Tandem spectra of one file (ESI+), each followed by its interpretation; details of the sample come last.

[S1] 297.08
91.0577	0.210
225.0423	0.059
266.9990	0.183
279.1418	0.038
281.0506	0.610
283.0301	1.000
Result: Probably not a sample metabolite as such: iron adduct ion, FeC10H25O4S+. Confidence 0.68. Eluted at 0.1 min.

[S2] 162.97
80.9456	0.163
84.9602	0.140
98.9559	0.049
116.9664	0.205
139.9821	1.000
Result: Reads as inorganic or metal-containing ion. Confidence 0.80. Eluted at 0.4 min.

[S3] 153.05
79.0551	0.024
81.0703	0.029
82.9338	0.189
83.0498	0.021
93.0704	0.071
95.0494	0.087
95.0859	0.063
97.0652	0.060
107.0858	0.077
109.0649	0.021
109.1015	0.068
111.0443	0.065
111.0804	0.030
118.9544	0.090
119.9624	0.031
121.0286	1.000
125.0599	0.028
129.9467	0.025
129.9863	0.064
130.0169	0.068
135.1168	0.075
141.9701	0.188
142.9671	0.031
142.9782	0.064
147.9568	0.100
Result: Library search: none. Formula: undetermined. Small ions: 93.0704 C7H9+. Eluted at 0.4 min.

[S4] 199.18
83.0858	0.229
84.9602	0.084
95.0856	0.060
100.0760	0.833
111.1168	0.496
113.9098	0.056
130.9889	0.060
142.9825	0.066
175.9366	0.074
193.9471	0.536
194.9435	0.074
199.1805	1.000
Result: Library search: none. Formula: undetermined. Small ions: 111.1168 C8H15+, 100.0760 C5H10NO+, 95.0856 C7H11+, 83.0858 C6H11+. Eluted at 0.4 min.

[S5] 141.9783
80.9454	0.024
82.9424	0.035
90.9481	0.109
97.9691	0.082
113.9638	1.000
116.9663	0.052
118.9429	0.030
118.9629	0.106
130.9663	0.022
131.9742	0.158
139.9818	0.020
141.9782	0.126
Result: Reads as inorganic or metal-containing ion. Confidence 0.80. Eluted at 0.2 min.

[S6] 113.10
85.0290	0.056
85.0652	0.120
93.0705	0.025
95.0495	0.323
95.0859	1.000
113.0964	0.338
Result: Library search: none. Formula: undetermined. Eluted at 0.1 min.

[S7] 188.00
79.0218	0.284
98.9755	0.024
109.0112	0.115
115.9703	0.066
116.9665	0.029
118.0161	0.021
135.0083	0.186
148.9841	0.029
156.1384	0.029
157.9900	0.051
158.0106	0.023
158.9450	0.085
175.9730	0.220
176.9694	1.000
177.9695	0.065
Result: Reads as inorganic or metal-containing ion. Confidence 0.80. Eluted at 0.7 min.

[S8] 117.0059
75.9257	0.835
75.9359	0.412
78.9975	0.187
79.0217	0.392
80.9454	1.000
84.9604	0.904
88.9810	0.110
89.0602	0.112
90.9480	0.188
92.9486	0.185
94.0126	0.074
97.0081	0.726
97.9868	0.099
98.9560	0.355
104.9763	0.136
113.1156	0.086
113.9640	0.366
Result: Reads as inorganic or metal-containing ion. Confidence 0.65. Eluted at 0.2 min.

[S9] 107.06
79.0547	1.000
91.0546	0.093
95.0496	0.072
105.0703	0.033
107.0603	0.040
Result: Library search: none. Formula: undetermined. Small ions: 79.0547 C6H7+. Eluted at 0.1 min.

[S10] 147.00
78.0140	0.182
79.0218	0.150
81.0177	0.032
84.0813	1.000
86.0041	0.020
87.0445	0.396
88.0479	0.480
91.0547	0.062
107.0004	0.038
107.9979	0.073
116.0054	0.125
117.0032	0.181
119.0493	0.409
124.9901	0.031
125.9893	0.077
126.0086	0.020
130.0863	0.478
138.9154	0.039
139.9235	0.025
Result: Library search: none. Formula: undetermined. Eluted at 0.7 min.

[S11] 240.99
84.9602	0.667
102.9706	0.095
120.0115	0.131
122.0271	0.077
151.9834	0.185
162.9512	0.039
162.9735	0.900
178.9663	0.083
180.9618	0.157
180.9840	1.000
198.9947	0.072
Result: Reads as inorganic or metal-containing ion. Confidence 0.80. Eluted at 0.8 min.

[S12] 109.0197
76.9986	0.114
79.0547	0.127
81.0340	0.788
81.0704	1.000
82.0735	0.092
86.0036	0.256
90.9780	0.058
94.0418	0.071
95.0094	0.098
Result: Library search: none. Formula: undetermined. Eluted at 0.2 min.

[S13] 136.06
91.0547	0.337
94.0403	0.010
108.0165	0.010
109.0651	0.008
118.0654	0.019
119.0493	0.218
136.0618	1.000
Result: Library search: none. Formula: undetermined. Eluted at 0.7 min.

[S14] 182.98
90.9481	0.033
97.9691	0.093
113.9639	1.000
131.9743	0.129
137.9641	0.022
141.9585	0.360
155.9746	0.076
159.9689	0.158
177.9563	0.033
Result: Reads as inorganic or metal-containing ion. Confidence 0.80. Eluted at 0.2 min.

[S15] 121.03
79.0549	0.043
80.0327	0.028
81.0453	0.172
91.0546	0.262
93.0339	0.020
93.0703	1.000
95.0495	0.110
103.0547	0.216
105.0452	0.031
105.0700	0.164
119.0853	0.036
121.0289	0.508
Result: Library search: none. Formula: undetermined. Eluted at 0.1 min.

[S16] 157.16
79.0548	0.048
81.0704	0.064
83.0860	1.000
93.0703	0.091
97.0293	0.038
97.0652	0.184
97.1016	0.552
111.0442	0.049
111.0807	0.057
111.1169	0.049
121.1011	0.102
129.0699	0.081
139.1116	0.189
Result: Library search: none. Formula: undetermined. Small ions: 97.1016 C7H13+, 83.0860 C6H11+. Eluted at 0.1 min.

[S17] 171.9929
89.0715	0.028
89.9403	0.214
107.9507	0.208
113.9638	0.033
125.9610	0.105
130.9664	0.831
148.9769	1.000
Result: Reads as inorganic or metal-containing ion. Confidence 0.80. Eluted at 0.2 min.

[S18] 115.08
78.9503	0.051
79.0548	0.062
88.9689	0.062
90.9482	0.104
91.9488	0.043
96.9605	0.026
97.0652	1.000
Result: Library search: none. Formula: undetermined. Eluted at 0.4 min.

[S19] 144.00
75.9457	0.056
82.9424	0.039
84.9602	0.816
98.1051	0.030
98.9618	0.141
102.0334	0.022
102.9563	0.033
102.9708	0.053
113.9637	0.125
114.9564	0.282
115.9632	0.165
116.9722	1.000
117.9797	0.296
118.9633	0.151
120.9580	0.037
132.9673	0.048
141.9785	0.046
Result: Reads as inorganic or metal-containing ion. Confidence 0.80. Eluted at 0.3 min.

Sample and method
Instrument: Q Exactive
Dose: 10 uM
Method: Q Exactive
Run type: standard
Material: mixture of 137 standard compounds
Project: 137 Standarts QE No Background
MassIVE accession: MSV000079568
